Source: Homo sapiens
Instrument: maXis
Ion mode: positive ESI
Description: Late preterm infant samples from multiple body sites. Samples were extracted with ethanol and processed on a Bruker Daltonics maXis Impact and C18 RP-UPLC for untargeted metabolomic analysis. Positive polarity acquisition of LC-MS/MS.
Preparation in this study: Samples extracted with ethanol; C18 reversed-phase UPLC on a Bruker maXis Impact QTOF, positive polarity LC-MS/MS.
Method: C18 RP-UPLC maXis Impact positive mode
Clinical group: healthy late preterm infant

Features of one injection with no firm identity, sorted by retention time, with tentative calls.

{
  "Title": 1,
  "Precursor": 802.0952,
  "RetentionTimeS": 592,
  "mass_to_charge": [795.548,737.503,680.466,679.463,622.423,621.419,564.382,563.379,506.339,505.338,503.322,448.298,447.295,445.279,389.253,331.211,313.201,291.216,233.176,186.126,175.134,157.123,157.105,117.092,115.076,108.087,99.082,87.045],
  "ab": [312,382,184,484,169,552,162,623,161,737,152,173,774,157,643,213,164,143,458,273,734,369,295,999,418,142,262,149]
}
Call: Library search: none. No formula scored well. Fragments with one fitting formula: 117.092 C6H13O2+, 99.082 C6H11O+, 87.045 C4H7O2+.

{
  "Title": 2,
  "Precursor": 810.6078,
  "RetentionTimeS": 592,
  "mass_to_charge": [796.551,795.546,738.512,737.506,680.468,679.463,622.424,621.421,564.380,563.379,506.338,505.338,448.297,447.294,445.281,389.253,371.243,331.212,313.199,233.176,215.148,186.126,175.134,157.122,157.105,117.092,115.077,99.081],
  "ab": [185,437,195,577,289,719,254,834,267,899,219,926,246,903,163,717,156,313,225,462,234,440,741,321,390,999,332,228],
  "label": ["","","","","","C38H66NO7P+•","","","","C32H54NO5P+•","","","","","","","","","","C12H25O4+","","","C9H19O3+","C9H17O2+","","C6H13O2+","C6H11O2+","C6H11O+"]
}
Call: Ion C46H85NO8P+, likely [M+H]+ of C46H84NO8P; structure open. Class: Glycerophospholipids. This scan alone may not settle the call. (p = 0.81)

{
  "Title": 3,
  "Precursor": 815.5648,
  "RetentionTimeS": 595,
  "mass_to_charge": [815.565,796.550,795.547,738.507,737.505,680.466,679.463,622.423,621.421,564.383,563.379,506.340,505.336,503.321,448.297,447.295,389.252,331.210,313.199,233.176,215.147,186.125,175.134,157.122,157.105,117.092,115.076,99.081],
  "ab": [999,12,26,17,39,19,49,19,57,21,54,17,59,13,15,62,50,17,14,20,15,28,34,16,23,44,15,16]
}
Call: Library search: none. No formula scored well. Fragments with one fitting formula: 117.092 C6H13O2+, 99.081 C6H11O+.

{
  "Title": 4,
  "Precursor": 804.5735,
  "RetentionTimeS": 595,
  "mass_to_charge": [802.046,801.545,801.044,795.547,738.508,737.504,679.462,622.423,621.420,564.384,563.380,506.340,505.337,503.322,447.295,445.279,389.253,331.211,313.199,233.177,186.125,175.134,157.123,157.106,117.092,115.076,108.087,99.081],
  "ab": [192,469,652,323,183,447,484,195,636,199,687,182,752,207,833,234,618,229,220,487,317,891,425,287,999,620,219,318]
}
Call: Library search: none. No formula scored well. Fragments with one fitting formula: 117.092 C6H13O2+.

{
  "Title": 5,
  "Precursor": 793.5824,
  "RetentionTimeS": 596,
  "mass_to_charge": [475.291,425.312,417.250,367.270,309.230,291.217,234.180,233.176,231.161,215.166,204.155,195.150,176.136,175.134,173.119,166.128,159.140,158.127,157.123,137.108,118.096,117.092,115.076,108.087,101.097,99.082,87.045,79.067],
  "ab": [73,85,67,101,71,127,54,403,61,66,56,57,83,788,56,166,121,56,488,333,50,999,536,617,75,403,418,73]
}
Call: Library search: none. No formula scored well. Fragments with one fitting formula: 159.140 C9H19O2+, 157.123 C9H17O2+, 137.108 C8H13N2+, 117.092 C6H13O2+, 115.076 C6H11O2+, 101.097 C6H13O+, 99.082 C6H11O+, 87.045 C4H7O2+.

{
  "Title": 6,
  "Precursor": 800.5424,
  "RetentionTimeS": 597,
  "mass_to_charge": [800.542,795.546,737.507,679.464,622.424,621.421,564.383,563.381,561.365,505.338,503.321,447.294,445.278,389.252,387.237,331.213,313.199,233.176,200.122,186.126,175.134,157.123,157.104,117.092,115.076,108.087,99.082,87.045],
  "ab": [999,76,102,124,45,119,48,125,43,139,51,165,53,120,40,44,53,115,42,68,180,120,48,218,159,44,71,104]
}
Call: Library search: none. No formula scored well. Fragments with one fitting formula: 157.123 C9H17O2+, 117.092 C6H13O2+, 115.076 C6H11O2+, 99.082 C6H11O+, 87.045 C4H7O2+.

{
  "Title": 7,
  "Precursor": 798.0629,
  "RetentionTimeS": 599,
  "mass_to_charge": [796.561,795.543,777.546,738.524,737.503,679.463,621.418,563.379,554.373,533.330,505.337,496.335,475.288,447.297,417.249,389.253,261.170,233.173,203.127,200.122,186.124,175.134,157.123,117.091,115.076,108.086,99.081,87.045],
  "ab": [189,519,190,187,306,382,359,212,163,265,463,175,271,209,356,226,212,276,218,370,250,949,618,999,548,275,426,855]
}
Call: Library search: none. No formula scored well. Fragments with one fitting formula: 115.076 C6H11O2+, 99.081 C6H11O+, 87.045 C4H7O2+.

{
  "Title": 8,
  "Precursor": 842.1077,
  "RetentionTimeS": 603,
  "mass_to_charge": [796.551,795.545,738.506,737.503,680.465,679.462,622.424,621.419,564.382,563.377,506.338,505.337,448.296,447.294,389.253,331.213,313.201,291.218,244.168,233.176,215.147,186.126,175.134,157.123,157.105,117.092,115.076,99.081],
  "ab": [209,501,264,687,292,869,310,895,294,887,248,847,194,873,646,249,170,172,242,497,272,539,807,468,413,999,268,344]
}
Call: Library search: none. No formula scored well. Fragments with one fitting formula: 117.092 C6H13O2+, 99.081 C6H11O+.

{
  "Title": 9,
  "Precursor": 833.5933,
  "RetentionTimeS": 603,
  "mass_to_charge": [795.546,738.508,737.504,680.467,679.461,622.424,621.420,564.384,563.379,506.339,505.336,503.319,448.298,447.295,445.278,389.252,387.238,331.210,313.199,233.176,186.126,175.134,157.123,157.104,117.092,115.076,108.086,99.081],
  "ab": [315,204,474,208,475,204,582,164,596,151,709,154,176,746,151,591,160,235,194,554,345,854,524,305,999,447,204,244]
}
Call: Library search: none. No formula scored well. Fragments with one fitting formula: 115.076 C6H11O2+.

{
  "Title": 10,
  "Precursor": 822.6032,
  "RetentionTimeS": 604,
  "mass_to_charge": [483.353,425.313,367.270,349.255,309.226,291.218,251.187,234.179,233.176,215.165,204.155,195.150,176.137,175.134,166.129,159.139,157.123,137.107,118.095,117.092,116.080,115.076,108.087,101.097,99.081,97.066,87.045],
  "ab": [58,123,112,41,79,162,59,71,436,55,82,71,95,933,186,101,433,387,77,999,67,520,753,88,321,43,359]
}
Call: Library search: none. No formula scored well. Fragments with one fitting formula: 159.139 C9H19O2+, 157.123 C9H17O2+, 137.107 C8H13N2+, 115.076 C6H11O2+, 101.097 C6H13O+, 87.045 C4H7O2+.

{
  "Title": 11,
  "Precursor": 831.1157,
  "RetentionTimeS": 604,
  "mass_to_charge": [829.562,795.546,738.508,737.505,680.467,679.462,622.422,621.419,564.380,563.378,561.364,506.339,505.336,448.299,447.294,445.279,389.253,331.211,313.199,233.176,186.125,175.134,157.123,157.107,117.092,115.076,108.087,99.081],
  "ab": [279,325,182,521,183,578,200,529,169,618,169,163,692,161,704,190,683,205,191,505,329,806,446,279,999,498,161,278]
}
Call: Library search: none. No formula scored well. Fragments with one fitting formula: 157.123 C9H17O2+, 117.092 C6H13O2+, 99.081 C6H11O+.

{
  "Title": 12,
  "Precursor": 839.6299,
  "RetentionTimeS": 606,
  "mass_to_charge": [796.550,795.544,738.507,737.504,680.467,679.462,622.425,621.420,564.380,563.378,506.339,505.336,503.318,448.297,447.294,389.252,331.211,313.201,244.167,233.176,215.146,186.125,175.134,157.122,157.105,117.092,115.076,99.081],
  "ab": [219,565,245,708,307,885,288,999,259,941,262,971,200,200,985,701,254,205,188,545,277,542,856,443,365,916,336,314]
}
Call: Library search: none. No formula scored well. Fragments with one fitting formula: 115.076 C6H11O2+, 99.081 C6H11O+.

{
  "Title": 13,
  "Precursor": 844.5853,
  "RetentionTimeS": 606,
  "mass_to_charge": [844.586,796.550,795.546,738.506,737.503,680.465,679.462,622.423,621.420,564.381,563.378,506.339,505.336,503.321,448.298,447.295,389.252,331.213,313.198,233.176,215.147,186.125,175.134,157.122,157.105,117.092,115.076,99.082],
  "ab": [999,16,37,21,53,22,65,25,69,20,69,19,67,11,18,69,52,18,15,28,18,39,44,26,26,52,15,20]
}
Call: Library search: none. No formula scored well. Fragments with one fitting formula: 117.092 C6H13O2+, 115.076 C6H11O2+, 99.082 C6H11O+.

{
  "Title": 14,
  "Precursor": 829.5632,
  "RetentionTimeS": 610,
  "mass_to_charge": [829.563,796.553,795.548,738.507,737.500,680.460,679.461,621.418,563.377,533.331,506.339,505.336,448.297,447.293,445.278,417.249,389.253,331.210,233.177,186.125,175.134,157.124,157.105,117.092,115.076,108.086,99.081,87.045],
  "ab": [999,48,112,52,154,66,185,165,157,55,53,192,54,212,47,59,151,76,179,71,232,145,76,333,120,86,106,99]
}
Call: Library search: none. No formula scored well. Fragments with one fitting formula: 157.124 C9H17O2+, 87.045 C4H7O2+.

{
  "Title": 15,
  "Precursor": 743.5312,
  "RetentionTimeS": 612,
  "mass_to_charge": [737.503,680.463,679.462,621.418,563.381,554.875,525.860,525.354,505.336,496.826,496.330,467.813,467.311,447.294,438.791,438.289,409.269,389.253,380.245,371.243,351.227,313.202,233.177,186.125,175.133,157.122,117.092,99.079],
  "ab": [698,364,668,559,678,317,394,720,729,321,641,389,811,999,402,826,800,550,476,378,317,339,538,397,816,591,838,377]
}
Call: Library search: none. No formula scored well. Fragments with one fitting formula: 117.092 C6H13O2+.

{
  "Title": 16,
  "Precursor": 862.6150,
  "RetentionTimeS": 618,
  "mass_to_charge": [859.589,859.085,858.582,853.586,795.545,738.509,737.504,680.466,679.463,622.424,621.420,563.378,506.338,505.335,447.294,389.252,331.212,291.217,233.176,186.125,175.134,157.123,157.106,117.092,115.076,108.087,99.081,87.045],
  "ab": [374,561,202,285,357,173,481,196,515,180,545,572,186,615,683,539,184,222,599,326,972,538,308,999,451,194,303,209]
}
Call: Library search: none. No formula scored well. Fragments with one fitting formula: 87.045 C4H7O2+.

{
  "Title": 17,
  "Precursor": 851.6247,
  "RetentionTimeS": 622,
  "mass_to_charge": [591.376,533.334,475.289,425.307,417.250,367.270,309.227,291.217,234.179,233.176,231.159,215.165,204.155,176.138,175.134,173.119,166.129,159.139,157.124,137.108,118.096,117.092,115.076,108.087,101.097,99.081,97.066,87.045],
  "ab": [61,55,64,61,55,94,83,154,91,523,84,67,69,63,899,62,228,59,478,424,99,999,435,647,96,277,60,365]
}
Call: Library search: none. No formula scored well. Fragments with one fitting formula: 157.124 C9H17O2+, 137.108 C8H13N2+, 115.076 C6H11O2+, 101.097 C6H13O+, 97.066 C6H9O+, 87.045 C4H7O2+.

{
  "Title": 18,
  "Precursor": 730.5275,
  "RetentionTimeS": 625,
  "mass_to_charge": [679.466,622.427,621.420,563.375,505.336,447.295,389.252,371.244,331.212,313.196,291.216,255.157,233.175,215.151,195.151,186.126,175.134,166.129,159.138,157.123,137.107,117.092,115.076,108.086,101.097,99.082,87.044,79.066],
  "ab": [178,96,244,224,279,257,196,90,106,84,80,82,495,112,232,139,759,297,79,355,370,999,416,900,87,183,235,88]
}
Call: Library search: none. No formula scored well. Fragments with one fitting formula: 117.092 C6H13O2+, 115.076 C6H11O2+, 99.082 C6H11O+, 87.044 C4H7O2+.

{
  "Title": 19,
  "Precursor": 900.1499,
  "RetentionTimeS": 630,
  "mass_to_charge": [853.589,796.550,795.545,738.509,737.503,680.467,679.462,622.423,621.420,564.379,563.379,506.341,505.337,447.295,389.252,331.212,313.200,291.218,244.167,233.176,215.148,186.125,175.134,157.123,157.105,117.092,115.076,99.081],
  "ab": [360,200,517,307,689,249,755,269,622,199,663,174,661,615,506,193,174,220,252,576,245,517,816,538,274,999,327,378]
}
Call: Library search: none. No formula scored well.
